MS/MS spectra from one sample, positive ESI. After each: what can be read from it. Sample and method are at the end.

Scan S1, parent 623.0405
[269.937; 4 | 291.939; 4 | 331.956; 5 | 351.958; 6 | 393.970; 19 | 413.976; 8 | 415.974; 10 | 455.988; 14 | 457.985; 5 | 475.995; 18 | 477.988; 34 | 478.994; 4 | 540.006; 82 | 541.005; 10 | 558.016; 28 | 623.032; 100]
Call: Likely inorganic or metal-containing ion. A better scan would help confirm this. Retention 1 s.

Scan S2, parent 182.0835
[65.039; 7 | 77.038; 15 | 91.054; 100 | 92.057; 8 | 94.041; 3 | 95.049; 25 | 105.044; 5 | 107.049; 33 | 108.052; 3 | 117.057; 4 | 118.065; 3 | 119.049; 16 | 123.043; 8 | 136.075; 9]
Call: Ion formula C9H12NO3+; adduct and structure open. A better scan would help confirm this. Retention 32 s.
Peak formulas, by exact mass: 65.039 C5H5+; 77.038 C6H5+; 91.054 C7H7+; 95.049 C6H7O+; 107.049 C7H7O+; 119.049 C8H7O+; 123.043 C7H7O2+; 136.075 C8H10NO+

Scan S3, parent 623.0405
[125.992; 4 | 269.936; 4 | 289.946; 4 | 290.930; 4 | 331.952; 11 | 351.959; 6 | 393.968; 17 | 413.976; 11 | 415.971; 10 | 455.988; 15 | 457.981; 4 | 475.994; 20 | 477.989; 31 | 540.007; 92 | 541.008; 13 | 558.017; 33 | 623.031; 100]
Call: Likely inorganic or metal-containing ion. A better scan would help confirm this. Retention 37 s.

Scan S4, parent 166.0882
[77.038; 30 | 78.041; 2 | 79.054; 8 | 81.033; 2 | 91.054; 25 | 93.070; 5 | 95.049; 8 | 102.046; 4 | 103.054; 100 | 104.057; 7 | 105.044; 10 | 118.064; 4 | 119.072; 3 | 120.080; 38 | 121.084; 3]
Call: Tentatively Phenylalanine, NC(Cc1ccccc1)C(=O)O (C9H11NO2, [M+H]+). Retention 60 s.
Peak formulas, by exact mass: 77.038 C6H5+; 79.054 C6H7+; 91.054 C7H7+; 93.070 C7H9+; 95.049 C6H7O+; 103.054 C8H7+; 120.080 C8H10N+
Structure candidates for C9H11NO2 [M+H]+, most likely first: Phenylalanine, NC(Cc1ccccc1)C(=O)O: 67%; not listed: 33%

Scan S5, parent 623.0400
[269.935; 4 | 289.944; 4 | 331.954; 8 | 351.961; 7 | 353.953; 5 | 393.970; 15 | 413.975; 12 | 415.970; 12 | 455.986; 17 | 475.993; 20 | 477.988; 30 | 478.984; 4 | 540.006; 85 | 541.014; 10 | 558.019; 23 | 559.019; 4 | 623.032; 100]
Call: Likely inorganic or metal-containing ion. A better scan would help confirm this. Retention 68 s.

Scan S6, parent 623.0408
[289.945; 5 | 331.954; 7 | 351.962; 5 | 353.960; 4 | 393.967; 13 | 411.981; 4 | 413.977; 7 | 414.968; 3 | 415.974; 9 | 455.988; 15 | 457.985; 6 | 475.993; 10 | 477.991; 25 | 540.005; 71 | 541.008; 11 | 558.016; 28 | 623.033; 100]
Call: Likely inorganic or metal-containing ion. A better scan would help confirm this. Retention 100 s.

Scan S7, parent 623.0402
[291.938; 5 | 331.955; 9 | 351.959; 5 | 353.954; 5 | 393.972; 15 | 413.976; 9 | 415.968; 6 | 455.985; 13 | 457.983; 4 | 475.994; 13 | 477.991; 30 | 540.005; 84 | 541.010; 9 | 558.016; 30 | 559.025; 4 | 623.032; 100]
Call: Likely inorganic or metal-containing ion. A better scan would help confirm this. Retention 132 s.

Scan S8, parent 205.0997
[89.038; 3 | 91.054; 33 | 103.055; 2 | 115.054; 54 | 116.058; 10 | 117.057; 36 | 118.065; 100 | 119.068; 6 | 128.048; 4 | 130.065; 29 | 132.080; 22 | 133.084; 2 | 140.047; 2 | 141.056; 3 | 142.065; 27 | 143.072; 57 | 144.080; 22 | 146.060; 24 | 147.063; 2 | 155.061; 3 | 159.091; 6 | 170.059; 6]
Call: Tentatively Tryptophan, NC(Cc1c[nH]c2ccccc12)C(=O)O (C11H12N2O2, [M+H]+). Retention 152 s.
Peak formulas, by exact mass: 91.054 C7H7+; 115.054 C9H7+; 118.065 C8H8N+; 128.048 C9H6N+; 130.065 C9H8N+; 132.080 C9H10N+; 142.065 C10H8N+; 144.080 C10H10N+; 146.060 C9H8NO+; 159.091 C10H11N2+; 170.059 C11H8NO+
Structure candidates for C11H12N2O2 [M+H]+, most likely first: Tryptophan, NC(Cc1c[nH]c2ccccc12)C(=O)O: 51%; not listed: 49%

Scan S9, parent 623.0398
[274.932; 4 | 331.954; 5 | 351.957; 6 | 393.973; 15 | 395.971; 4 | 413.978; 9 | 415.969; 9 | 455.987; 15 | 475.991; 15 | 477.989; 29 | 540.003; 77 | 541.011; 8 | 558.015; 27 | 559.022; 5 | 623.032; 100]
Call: Likely inorganic or metal-containing ion. A better scan would help confirm this. Retention 165 s.

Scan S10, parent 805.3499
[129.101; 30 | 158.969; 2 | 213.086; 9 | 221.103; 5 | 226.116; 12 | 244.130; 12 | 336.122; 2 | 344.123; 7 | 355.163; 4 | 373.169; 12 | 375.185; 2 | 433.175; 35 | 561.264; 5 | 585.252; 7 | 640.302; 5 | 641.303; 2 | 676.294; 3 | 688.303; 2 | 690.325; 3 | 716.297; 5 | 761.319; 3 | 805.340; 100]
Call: Best ion formula, uncertain: C32H53N8O14S+. Retention 170 s.
Peak formulas, by exact mass: 129.101 C6H13N2O+; 226.116 C10H16N3O3+; 676.294 C27H46N7O11S+; 805.340 C32H53N8O14S+ precursor

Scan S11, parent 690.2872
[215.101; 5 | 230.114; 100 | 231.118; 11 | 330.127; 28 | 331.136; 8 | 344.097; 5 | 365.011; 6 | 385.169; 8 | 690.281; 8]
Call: Best ion formula, uncertain: C27H44N7O12S+. A better scan would help confirm this. Retention 173 s.

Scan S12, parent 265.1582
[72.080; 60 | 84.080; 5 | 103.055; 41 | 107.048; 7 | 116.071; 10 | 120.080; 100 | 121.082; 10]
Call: Ion C14H21N2O3+, likely [M+H]+ of C14H20N2O3; structure open. Retention 179 s.
Peak formulas, by exact mass: 72.080 C4H10N+; 84.080 C5H10N+; 103.055 C8H7+; 107.048 C7H7O+; 116.071 C5H10NO2+; 120.080 C8H10N+
Structure candidates for C14H20N2O3 [M+H]+, most likely first: Valylphenylalanine, CC(C)C(N)C(=O)NC(Cc1ccccc1)C(=O)O: 10%; not listed: 90%

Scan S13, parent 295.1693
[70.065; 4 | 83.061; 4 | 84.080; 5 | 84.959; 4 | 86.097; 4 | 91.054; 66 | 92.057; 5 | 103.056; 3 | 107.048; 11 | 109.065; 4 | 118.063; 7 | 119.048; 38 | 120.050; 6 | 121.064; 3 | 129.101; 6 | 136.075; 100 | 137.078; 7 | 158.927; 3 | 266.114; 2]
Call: Likely H-Tyr-Leu-OH, CC(C)CC(NC(=O)C(N)Cc1ccc(O)cc1)C(=O)O or a close isomer (C15H22N2O4, [M+H]+). A better scan would help confirm this. Retention 180 s.
Peak formulas, by exact mass: 70.065 C4H8N+; 84.080 C5H10N+; 91.054 C7H7+; 107.048 C7H7O+; 118.063 C8H8N+; 119.048 C8H7O+; 129.101 C6H13N2O+; 136.075 C8H10NO+
Structure candidates for C15H22N2O4 [M+H]+, most likely first: H-Tyr-Leu-OH, CC(C)CC(NC(=O)C(N)Cc1ccc(O)cc1)C(=O)O: 29%; H-Tyr-Ile-OH, CCC(C)C(NC(=O)C(N)Cc1ccc(O)cc1)C(=O)O: 7%; not listed: 64%

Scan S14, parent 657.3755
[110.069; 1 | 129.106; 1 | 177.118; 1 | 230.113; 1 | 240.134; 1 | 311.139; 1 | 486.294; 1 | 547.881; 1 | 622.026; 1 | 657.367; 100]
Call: Best ion formula, uncertain: C28H58NaO15+. Another ion of the same compound would help confirm this. Retention 219 s.

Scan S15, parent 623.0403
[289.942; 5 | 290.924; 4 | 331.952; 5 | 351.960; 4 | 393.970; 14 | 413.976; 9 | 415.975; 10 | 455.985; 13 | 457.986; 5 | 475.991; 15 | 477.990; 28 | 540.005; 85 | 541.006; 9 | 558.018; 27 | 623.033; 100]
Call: Likely inorganic or metal-containing ion. A better scan would help confirm this. Retention 227 s.

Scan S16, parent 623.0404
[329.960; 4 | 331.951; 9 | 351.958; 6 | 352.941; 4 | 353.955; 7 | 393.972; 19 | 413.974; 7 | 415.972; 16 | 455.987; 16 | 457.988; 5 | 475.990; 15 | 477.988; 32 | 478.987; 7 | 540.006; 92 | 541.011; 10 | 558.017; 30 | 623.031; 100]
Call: Likely inorganic or metal-containing ion. A better scan would help confirm this. Retention 258 s.

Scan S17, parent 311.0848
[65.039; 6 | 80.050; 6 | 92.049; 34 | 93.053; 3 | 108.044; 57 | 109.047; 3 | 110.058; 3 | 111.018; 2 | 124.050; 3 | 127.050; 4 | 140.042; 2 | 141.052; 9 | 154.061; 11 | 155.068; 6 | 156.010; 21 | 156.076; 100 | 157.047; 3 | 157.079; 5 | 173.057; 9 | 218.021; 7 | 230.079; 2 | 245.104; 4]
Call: Tentatively Sulfadimethoxine, COc1cc(NS(=O)(=O)c2ccc(N)cc2)nc(OC)n1 (C12H14N4O4S, [M+H]+). A better scan would help confirm this. Retention 262 s.
Peak formulas, by exact mass: 65.039 C5H5+; 80.050 C5H6N+; 92.049 C6H6N+; 108.044 C6H6NO+; 127.050 C5H7N2O2+; 154.061 C6H8N3O2+; 156.010 C6H6NO2S+; 156.076 C6H10N3O2+
Structure candidates for C12H14N4O4S [M+H]+, most likely first: Sulfadimethoxine, COc1cc(NS(=O)(=O)c2ccc(N)cc2)nc(OC)n1: 58%; sulphamoprine, COc1cc(OC)nc(NS(=O)(=O)c2ccc(N)cc2)n1: 7%; Sulfadoxine, COc1ncnc(NS(=O)(=O)c2ccc(N)cc2)c1OC: 4%; not listed: 31%

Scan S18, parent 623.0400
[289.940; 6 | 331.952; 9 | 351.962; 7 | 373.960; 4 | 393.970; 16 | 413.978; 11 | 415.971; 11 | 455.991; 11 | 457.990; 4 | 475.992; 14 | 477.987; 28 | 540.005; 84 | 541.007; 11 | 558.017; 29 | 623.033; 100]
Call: Likely inorganic or metal-containing ion. A better scan would help confirm this. Retention 331 s.

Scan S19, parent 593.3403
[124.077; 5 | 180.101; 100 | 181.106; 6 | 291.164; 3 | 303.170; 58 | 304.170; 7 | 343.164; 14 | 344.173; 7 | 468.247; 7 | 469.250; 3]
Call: Ion C33H45N4O6+, likely [M+H]+ of C33H44N4O6; structure open. A better scan would help confirm this. Retention 343 s.
Peak formulas, by exact mass: 124.077 C7H10NO+; 180.101 C10H14NO2+; 304.170 C21H22NO+; 344.173 C22H22N3O+
Structure candidates for C33H44N4O6 [M+H]+, most likely first: Urobilinogen, CCC1=C(C)C(Cc2[nH]c(Cc3[nH]c(CC4NC(=O)C(C)=C4CC)c(C)c3CCC(=O)O)c(CCC(=O)O)c2C)NC1=O: 34%; CCC1=C(C)C(Cc2[nH]c(Cc3[nH]c(CC4NC(=O)C(CC)=C4C)c(C)c3CCC(=O)O)c(CCC(=O)O)c2C)NC1=O: 10%; not listed: 56%

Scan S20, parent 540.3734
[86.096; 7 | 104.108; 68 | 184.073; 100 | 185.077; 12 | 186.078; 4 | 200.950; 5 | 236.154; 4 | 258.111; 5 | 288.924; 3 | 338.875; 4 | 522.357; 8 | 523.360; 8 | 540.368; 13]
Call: Ion C26H55NO8P+, likely [M+H]+ of C26H54NO8P; structure open. Class: Glycerophospholipids. Retention 355 s.
Peak formulas, by exact mass: 86.096 C5H12N+; 104.108 C5H14NO+; 522.357 C26H53NO7P+; 540.368 C26H55NO8P+ precursor

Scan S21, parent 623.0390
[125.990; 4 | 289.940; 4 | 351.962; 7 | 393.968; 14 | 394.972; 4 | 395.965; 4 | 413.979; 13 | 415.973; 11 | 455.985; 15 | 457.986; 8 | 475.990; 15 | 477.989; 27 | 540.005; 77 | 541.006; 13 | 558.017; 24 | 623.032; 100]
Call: Likely inorganic or metal-containing ion. A better scan would help confirm this. Retention 360 s.

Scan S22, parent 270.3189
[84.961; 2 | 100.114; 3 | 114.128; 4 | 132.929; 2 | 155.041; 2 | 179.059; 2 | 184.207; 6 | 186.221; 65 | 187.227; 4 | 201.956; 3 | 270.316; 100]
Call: Best ion formula, uncertain: C18H40N+. A better scan would help confirm this. Retention 384 s.
Peak formulas, by exact mass: 114.128 C7H16N+; 184.207 C12H26N+; 186.221 C12H28N+; 270.316 C18H40N+ precursor

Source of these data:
Source: Homo sapiens
Instrument: maXis
Preparation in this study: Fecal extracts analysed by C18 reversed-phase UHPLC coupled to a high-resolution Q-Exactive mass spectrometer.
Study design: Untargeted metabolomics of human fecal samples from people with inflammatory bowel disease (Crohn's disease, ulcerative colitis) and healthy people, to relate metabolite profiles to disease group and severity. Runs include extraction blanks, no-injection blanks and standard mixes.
Clinical group: Crohn's disease
Material: feces
Study: IBD Severity Part 2 Human Samples
Repository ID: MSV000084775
